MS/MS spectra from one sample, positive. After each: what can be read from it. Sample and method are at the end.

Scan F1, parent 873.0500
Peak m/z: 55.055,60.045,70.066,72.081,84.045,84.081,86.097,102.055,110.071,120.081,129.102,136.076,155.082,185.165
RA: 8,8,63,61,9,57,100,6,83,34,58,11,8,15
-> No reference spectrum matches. Formula: undetermined. Fragments with one fitting formula: 155.082 C7H11N2O2+, 136.076 C8H10NO+, 120.081 C8H10N+, 110.071 C5H8N3+, 102.055 C4H8NO2+, 86.097 C5H12N+, 84.081 C5H10N+, 84.045 C4H6NO+, 72.081 C4H10N+, 70.066 C4H8N+, 60.045 C2H6NO+, 55.055 C4H7+. Often a marker: 120.081 (phenylalanine immonium), 110.071 (histidine immonium), 86.097 (leucine or isoleucine immonium); isomers are possible. Elutes at 263 s.

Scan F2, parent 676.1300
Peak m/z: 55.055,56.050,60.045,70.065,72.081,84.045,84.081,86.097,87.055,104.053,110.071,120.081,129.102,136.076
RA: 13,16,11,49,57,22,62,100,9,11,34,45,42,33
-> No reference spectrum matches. Tentative formulas, best first: C25H30N3O17S+ (score 0.18, explains 98%). Fragments with one fitting formula: 136.076 C8H10NO+, 120.081 C8H10N+, 110.071 C5H8N3+, 87.055 C3H7N2O+, 86.097 C5H12N+, 84.081 C5H10N+, 84.045 C4H6NO+, 72.081 C4H10N+, 70.065 C4H8N+, 60.045 C2H6NO+, 56.050 C3H6N+, 55.055 C4H7+. Often a marker: 136.076 (tyrosine immonium), 120.081 (phenylalanine immonium), 110.071 (histidine immonium); isomers are possible. Elutes at 271 s.

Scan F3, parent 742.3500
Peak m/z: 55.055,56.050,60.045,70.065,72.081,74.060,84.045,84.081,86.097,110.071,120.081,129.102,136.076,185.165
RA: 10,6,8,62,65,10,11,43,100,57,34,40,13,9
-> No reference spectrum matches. Formula: undetermined. Fragments with one fitting formula: 136.076 C8H10NO+, 120.081 C8H10N+, 110.071 C5H8N3+, 86.097 C5H12N+, 84.081 C5H10N+, 84.045 C4H6NO+, 74.060 C3H8NO+, 72.081 C4H10N+, 70.065 C4H8N+, 60.045 C2H6NO+, 56.050 C3H6N+, 55.055 C4H7+. Often a marker: 120.081 (phenylalanine immonium), 110.071 (histidine immonium), 86.097 (leucine or isoleucine immonium); isomers are possible. Elutes at 266 s.

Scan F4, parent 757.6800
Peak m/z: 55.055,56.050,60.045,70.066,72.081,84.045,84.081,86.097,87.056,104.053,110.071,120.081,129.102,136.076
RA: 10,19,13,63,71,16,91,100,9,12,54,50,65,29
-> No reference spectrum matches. Formula: undetermined. Fragments with one fitting formula: 136.076 C8H10NO+, 120.081 C8H10N+, 110.071 C5H8N3+, 87.056 C3H7N2O+, 86.097 C5H12N+, 84.081 C5H10N+, 84.045 C4H6NO+, 72.081 C4H10N+, 70.066 C4H8N+, 60.045 C2H6NO+, 56.050 C3H6N+, 55.055 C4H7+. Often a marker: 136.076 (tyrosine immonium), 120.081 (phenylalanine immonium), 110.071 (histidine immonium); isomers are possible. Elutes at 262 s.

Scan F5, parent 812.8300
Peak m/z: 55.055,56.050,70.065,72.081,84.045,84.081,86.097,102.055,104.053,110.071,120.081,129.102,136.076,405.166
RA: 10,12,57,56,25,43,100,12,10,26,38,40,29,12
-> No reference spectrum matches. Formula: undetermined. Fragments with one fitting formula: 136.076 C8H10NO+, 120.081 C8H10N+, 110.071 C5H8N3+, 102.055 C4H8NO2+, 86.097 C5H12N+, 84.081 C5H10N+, 84.045 C4H6NO+, 72.081 C4H10N+, 70.065 C4H8N+, 56.050 C3H6N+, 55.055 C4H7+. Often a marker: 136.076 (tyrosine immonium), 120.081 (phenylalanine immonium), 110.071 (histidine immonium); isomers are possible. Elutes at 296 s.

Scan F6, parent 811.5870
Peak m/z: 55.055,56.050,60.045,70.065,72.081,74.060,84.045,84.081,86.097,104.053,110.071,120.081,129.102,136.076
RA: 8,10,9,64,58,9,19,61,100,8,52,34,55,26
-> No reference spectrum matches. Formula: undetermined. Fragments with one fitting formula: 136.076 C8H10NO+, 120.081 C8H10N+, 110.071 C5H8N3+, 86.097 C5H12N+, 84.081 C5H10N+, 84.045 C4H6NO+, 74.060 C3H8NO+, 72.081 C4H10N+, 70.065 C4H8N+, 60.045 C2H6NO+, 56.050 C3H6N+, 55.055 C4H7+. Often a marker: 136.076 (tyrosine immonium), 120.081 (phenylalanine immonium), 110.071 (histidine immonium); isomers are possible. Elutes at 265 s.

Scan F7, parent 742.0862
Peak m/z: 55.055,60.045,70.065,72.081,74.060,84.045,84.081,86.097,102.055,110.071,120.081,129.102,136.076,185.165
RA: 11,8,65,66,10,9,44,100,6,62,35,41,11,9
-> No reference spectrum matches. Formula: undetermined. Fragments with one fitting formula: 136.076 C8H10NO+, 120.081 C8H10N+, 110.071 C5H8N3+, 102.055 C4H8NO2+, 86.097 C5H12N+, 84.081 C5H10N+, 84.045 C4H6NO+, 74.060 C3H8NO+, 72.081 C4H10N+, 70.065 C4H8N+, 60.045 C2H6NO+, 55.055 C4H7+. Often a marker: 120.081 (phenylalanine immonium), 110.071 (histidine immonium), 86.097 (leucine or isoleucine immonium); isomers are possible. Elutes at 265 s.

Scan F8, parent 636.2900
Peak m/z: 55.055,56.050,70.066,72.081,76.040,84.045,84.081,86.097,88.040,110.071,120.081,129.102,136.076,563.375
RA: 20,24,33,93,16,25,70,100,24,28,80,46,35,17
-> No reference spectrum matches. Formula: undetermined. Fragments with one fitting formula: 136.076 C8H10NO+, 120.081 C8H10N+, 110.071 C5H8N3+, 88.040 C3H6NO2+, 86.097 C5H12N+, 84.081 C5H10N+, 84.045 C4H6NO+, 76.040 C2H6NO2+, 72.081 C4H10N+, 70.066 C4H8N+, 56.050 C3H6N+, 55.055 C4H7+. Often a marker: 136.076 (tyrosine immonium), 120.081 (phenylalanine immonium), 110.071 (histidine immonium); isomers are possible. Elutes at 318 s.

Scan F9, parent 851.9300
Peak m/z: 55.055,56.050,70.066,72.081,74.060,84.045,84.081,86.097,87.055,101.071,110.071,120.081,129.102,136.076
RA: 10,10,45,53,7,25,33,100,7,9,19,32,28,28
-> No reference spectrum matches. Formula: undetermined. Fragments with one fitting formula: 120.081 C8H10N+, 110.071 C5H8N3+, 101.071 C4H9N2O+, 87.055 C3H7N2O+, 86.097 C5H12N+, 84.081 C5H10N+, 84.045 C4H6NO+, 74.060 C3H8NO+, 72.081 C4H10N+, 70.066 C4H8N+, 56.050 C3H6N+, 55.055 C4H7+. Often a marker: 120.081 (phenylalanine immonium), 110.071 (histidine immonium), 86.097 (leucine or isoleucine immonium); isomers are possible. Elutes at 306 s.

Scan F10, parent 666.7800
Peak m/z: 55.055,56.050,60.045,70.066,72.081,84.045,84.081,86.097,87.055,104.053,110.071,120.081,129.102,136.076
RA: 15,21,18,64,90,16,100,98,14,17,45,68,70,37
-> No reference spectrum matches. Formula: undetermined. Fragments with one fitting formula: 136.076 C8H10NO+, 120.081 C8H10N+, 110.071 C5H8N3+, 87.055 C3H7N2O+, 86.097 C5H12N+, 84.081 C5H10N+, 84.045 C4H6NO+, 72.081 C4H10N+, 70.066 C4H8N+, 60.045 C2H6NO+, 56.050 C3H6N+, 55.055 C4H7+. Often a marker: 136.076 (tyrosine immonium), 120.081 (phenylalanine immonium), 110.071 (histidine immonium); isomers are possible. Elutes at 261 s.

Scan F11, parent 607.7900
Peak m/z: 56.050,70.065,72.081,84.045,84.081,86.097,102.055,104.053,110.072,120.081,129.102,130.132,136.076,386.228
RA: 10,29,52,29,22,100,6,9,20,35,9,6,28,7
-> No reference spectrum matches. Formula: undetermined. Fragments with one fitting formula: 136.076 C8H10NO+, 120.081 C8H10N+, 102.055 C4H8NO2+, 86.097 C5H12N+, 84.081 C5H10N+, 84.045 C4H6NO+, 72.081 C4H10N+, 70.065 C4H8N+, 56.050 C3H6N+. Often a marker: 136.076 (tyrosine immonium), 120.081 (phenylalanine immonium), 86.097 (leucine or isoleucine immonium); isomers are possible. Elutes at 310 s.

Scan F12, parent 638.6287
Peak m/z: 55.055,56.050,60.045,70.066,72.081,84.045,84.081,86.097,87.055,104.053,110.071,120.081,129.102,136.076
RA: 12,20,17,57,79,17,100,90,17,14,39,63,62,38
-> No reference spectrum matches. Formula: undetermined. Fragments with one fitting formula: 136.076 C8H10NO+, 120.081 C8H10N+, 110.071 C5H8N3+, 87.055 C3H7N2O+, 86.097 C5H12N+, 84.081 C5H10N+, 84.045 C4H6NO+, 72.081 C4H10N+, 70.066 C4H8N+, 60.045 C2H6NO+, 56.050 C3H6N+, 55.055 C4H7+. Often a marker: 136.076 (tyrosine immonium), 120.081 (phenylalanine immonium), 110.071 (histidine immonium); isomers are possible. Elutes at 264 s.

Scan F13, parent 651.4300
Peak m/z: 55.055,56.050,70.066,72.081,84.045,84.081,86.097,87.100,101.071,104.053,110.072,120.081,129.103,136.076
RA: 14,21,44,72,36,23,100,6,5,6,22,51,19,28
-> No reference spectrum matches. Formula: undetermined. Fragments with one fitting formula: 120.081 C8H10N+, 110.072 C5H8N3+, 101.071 C4H9N2O+, 86.097 C5H12N+, 84.081 C5H10N+, 84.045 C4H6NO+, 72.081 C4H10N+, 70.066 C4H8N+, 56.050 C3H6N+, 55.055 C4H7+. Often a marker: 120.081 (phenylalanine immonium), 110.072 (histidine immonium), 86.097 (leucine or isoleucine immonium); isomers are possible. Elutes at 314 s.

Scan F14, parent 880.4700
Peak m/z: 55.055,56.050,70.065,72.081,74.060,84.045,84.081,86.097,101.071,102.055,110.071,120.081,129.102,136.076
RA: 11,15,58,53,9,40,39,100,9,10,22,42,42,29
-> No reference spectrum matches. Formula: undetermined. Fragments with one fitting formula: 136.076 C8H10NO+, 120.081 C8H10N+, 110.071 C5H8N3+, 102.055 C4H8NO2+, 101.071 C4H9N2O+, 86.097 C5H12N+, 84.081 C5H10N+, 84.045 C4H6NO+, 74.060 C3H8NO+, 72.081 C4H10N+, 70.065 C4H8N+, 56.050 C3H6N+, 55.055 C4H7+. Often a marker: 136.076 (tyrosine immonium), 120.081 (phenylalanine immonium), 110.071 (histidine immonium); isomers are possible. Elutes at 305 s.

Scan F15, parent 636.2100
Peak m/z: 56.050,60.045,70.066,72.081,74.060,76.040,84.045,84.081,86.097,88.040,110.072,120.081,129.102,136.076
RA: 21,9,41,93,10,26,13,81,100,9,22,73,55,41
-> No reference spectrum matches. Tentative formulas, best first: C32H35N3O9P+ (score 0.12, explains 95%). Fragments with one fitting formula: 136.076 C8H10NO+, 120.081 C8H10N+, 110.072 C5H8N3+, 88.040 C3H6NO2+, 86.097 C5H12N+, 84.081 C5H10N+, 84.045 C4H6NO+, 76.040 C2H6NO2+, 74.060 C3H8NO+, 72.081 C4H10N+, 70.066 C4H8N+, 60.045 C2H6NO+, 56.050 C3H6N+. Often a marker: 136.076 (tyrosine immonium), 120.081 (phenylalanine immonium), 110.072 (histidine immonium); isomers are possible. Elutes at 331 s.

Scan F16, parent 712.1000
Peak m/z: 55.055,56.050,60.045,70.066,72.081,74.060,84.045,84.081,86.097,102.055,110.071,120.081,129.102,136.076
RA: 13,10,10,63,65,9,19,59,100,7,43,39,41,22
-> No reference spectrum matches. Formula: undetermined. Fragments with one fitting formula: 136.076 C8H10NO+, 120.081 C8H10N+, 110.071 C5H8N3+, 102.055 C4H8NO2+, 86.097 C5H12N+, 84.081 C5H10N+, 84.045 C4H6NO+, 74.060 C3H8NO+, 72.081 C4H10N+, 70.066 C4H8N+, 60.045 C2H6NO+, 56.050 C3H6N+, 55.055 C4H7+. Often a marker: 136.076 (tyrosine immonium), 120.081 (phenylalanine immonium), 110.071 (histidine immonium); isomers are possible. Elutes at 264 s.

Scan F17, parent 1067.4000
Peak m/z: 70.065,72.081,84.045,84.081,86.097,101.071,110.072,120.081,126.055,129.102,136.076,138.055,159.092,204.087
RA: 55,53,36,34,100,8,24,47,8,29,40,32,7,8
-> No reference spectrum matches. Formula: undetermined. Fragments with one fitting formula: 159.092 C10H11N2+, 138.055 C7H8NO2+, 136.076 C8H10NO+, 120.081 C8H10N+, 110.072 C5H8N3+, 101.071 C4H9N2O+, 86.097 C5H12N+, 84.081 C5H10N+, 84.045 C4H6NO+, 72.081 C4H10N+, 70.065 C4H8N+. Often a marker: 136.076 (tyrosine immonium), 120.081 (phenylalanine immonium), 110.072 (histidine immonium); isomers are possible. Elutes at 297 s.

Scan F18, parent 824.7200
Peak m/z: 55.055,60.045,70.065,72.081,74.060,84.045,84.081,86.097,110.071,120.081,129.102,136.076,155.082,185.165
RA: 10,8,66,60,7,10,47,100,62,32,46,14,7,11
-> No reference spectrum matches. Formula: undetermined. Fragments with one fitting formula: 155.082 C7H11N2O2+, 136.076 C8H10NO+, 120.081 C8H10N+, 110.071 C5H8N3+, 86.097 C5H12N+, 84.081 C5H10N+, 84.045 C4H6NO+, 74.060 C3H8NO+, 72.081 C4H10N+, 70.065 C4H8N+, 60.045 C2H6NO+, 55.055 C4H7+. Often a marker: 120.081 (phenylalanine immonium), 110.071 (histidine immonium), 86.097 (leucine or isoleucine immonium); isomers are possible. Elutes at 267 s.

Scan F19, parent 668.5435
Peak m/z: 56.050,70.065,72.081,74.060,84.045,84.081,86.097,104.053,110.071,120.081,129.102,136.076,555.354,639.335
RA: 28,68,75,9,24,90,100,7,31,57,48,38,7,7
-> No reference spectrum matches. Formula: undetermined. Fragments with one fitting formula: 136.076 C8H10NO+, 120.081 C8H10N+, 110.071 C5H8N3+, 86.097 C5H12N+, 84.081 C5H10N+, 84.045 C4H6NO+, 74.060 C3H8NO+, 72.081 C4H10N+, 70.065 C4H8N+, 56.050 C3H6N+. Often a marker: 136.076 (tyrosine immonium), 120.081 (phenylalanine immonium), 110.071 (histidine immonium); isomers are possible. Elutes at 319 s.

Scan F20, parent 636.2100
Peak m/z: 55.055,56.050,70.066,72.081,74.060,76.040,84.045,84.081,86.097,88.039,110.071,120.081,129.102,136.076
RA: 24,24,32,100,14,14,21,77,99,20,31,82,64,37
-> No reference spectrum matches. Tentative formulas, best first: C32H35N3O9P+ (score 0.13, explains 97%). Fragments with one fitting formula: 136.076 C8H10NO+, 120.081 C8H10N+, 110.071 C5H8N3+, 88.039 C3H6NO2+, 86.097 C5H12N+, 84.081 C5H10N+, 84.045 C4H6NO+, 76.040 C2H6NO2+, 74.060 C3H8NO+, 72.081 C4H10N+, 70.066 C4H8N+, 56.050 C3H6N+, 55.055 C4H7+. Often a marker: 136.076 (tyrosine immonium), 120.081 (phenylalanine immonium), 110.071 (histidine immonium); isomers are possible. Elutes at 292 s.

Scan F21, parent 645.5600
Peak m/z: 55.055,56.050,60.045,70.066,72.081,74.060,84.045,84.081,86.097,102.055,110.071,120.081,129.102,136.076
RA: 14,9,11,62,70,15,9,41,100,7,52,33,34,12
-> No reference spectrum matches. Formula: undetermined. Fragments with one fitting formula: 136.076 C8H10NO+, 120.081 C8H10N+, 110.071 C5H8N3+, 102.055 C4H8NO2+, 86.097 C5H12N+, 84.081 C5H10N+, 84.045 C4H6NO+, 74.060 C3H8NO+, 72.081 C4H10N+, 70.066 C4H8N+, 60.045 C2H6NO+, 56.050 C3H6N+, 55.055 C4H7+. Often a marker: 120.081 (phenylalanine immonium), 110.071 (histidine immonium), 86.097 (leucine or isoleucine immonium); isomers are possible. Elutes at 263 s.

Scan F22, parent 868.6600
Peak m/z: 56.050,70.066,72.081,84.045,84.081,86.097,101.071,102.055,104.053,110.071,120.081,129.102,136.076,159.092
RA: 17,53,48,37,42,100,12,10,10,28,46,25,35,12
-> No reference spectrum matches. Formula: undetermined. Fragments with one fitting formula: 159.092 C10H11N2+, 136.076 C8H10NO+, 120.081 C8H10N+, 110.071 C5H8N3+, 102.055 C4H8NO2+, 101.071 C4H9N2O+, 86.097 C5H12N+, 84.081 C5H10N+, 84.045 C4H6NO+, 72.081 C4H10N+, 70.066 C4H8N+, 56.050 C3H6N+. Often a marker: 136.076 (tyrosine immonium), 120.081 (phenylalanine immonium), 110.071 (histidine immonium); isomers are possible. Elutes at 321 s.

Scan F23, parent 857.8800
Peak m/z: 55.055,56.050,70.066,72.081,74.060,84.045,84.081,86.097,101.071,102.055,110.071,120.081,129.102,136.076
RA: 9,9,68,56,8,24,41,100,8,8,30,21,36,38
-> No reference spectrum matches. Formula: undetermined. Fragments with one fitting formula: 136.076 C8H10NO+, 120.081 C8H10N+, 110.071 C5H8N3+, 102.055 C4H8NO2+, 101.071 C4H9N2O+, 86.097 C5H12N+, 84.081 C5H10N+, 84.045 C4H6NO+, 74.060 C3H8NO+, 72.081 C4H10N+, 70.066 C4H8N+, 56.050 C3H6N+, 55.055 C4H7+. Often a marker: 136.076 (tyrosine immonium), 120.081 (phenylalanine immonium), 110.071 (histidine immonium); isomers are possible. Elutes at 270 s.

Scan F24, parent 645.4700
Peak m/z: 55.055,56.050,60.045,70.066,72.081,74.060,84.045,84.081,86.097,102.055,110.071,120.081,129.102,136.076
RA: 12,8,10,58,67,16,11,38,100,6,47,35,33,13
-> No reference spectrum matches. Tentative formulas, best first: C35H61N6O5+ (score 0.10, explains 97%). Fragments with one fitting formula: 136.076 C8H10NO+, 120.081 C8H10N+, 110.071 C5H8N3+, 102.055 C4H8NO2+, 86.097 C5H12N+, 84.081 C5H10N+, 84.045 C4H6NO+, 74.060 C3H8NO+, 72.081 C4H10N+, 70.066 C4H8N+, 60.045 C2H6NO+, 56.050 C3H6N+, 55.055 C4H7+. Often a marker: 120.081 (phenylalanine immonium), 110.071 (histidine immonium), 86.097 (leucine or isoleucine immonium); isomers are possible. Elutes at 266 s.

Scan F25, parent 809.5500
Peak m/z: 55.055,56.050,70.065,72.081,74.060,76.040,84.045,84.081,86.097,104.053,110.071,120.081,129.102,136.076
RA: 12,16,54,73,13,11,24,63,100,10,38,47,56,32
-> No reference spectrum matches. Formula: undetermined. Fragments with one fitting formula: 136.076 C8H10NO+, 120.081 C8H10N+, 110.071 C5H8N3+, 86.097 C5H12N+, 84.081 C5H10N+, 84.045 C4H6NO+, 76.040 C2H6NO2+, 74.060 C3H8NO+, 72.081 C4H10N+, 70.065 C4H8N+, 56.050 C3H6N+, 55.055 C4H7+. Often a marker: 136.076 (tyrosine immonium), 120.081 (phenylalanine immonium), 110.071 (histidine immonium); isomers are possible. Elutes at 268 s.

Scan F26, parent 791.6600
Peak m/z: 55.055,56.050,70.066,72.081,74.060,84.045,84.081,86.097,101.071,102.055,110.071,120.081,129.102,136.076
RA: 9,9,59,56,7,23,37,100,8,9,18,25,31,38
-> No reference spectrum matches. Formula: undetermined. Fragments with one fitting formula: 136.076 C8H10NO+, 120.081 C8H10N+, 110.071 C5H8N3+, 102.055 C4H8NO2+, 101.071 C4H9N2O+, 86.097 C5H12N+, 84.081 C5H10N+, 84.045 C4H6NO+, 74.060 C3H8NO+, 72.081 C4H10N+, 70.066 C4H8N+, 56.050 C3H6N+, 55.055 C4H7+. Often a marker: 136.076 (tyrosine immonium), 120.081 (phenylalanine immonium), 110.071 (histidine immonium); isomers are possible. Elutes at 272 s.

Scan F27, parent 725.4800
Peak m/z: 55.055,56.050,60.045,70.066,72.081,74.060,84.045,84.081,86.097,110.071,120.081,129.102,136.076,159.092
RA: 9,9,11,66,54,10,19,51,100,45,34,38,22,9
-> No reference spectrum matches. Formula: undetermined. Fragments with one fitting formula: 159.092 C10H11N2+, 136.076 C8H10NO+, 120.081 C8H10N+, 110.071 C5H8N3+, 86.097 C5H12N+, 84.081 C5H10N+, 84.045 C4H6NO+, 74.060 C3H8NO+, 72.081 C4H10N+, 70.066 C4H8N+, 60.045 C2H6NO+, 56.050 C3H6N+, 55.055 C4H7+. Often a marker: 136.076 (tyrosine immonium), 120.081 (phenylalanine immonium), 110.071 (histidine immonium); isomers are possible. Elutes at 263 s.

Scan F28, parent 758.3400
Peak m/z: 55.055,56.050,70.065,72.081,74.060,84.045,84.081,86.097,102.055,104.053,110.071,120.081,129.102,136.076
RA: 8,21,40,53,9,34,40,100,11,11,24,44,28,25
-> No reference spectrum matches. Tentative formulas, best first: C41H52N5O5S2+ (score 0.20, explains 97%). Fragments with one fitting formula: 136.076 C8H10NO+, 120.081 C8H10N+, 110.071 C5H8N3+, 102.055 C4H8NO2+, 86.097 C5H12N+, 84.081 C5H10N+, 84.045 C4H6NO+, 74.060 C3H8NO+, 72.081 C4H10N+, 70.065 C4H8N+, 56.050 C3H6N+, 55.055 C4H7+. Often a marker: 136.076 (tyrosine immonium), 120.081 (phenylalanine immonium), 110.071 (histidine immonium); isomers are possible. Elutes at 302 s.

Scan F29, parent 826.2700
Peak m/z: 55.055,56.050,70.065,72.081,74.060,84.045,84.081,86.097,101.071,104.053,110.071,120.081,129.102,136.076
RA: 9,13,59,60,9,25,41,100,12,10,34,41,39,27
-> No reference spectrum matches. Formula: undetermined. Fragments with one fitting formula: 136.076 C8H10NO+, 120.081 C8H10N+, 110.071 C5H8N3+, 101.071 C4H9N2O+, 86.097 C5H12N+, 84.081 C5H10N+, 84.045 C4H6NO+, 74.060 C3H8NO+, 72.081 C4H10N+, 70.065 C4H8N+, 56.050 C3H6N+, 55.055 C4H7+. Often a marker: 136.076 (tyrosine immonium), 120.081 (phenylalanine immonium), 110.071 (histidine immonium); isomers are possible. Elutes at 283 s.

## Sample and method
Species: Mus musculus
Acquired on: Q Exactive
Study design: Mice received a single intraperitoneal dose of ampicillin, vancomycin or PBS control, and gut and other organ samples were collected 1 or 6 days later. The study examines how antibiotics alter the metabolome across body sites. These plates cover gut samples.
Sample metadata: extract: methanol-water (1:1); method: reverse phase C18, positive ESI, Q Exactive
Project: ABX 3D Mouse Plates 1-16
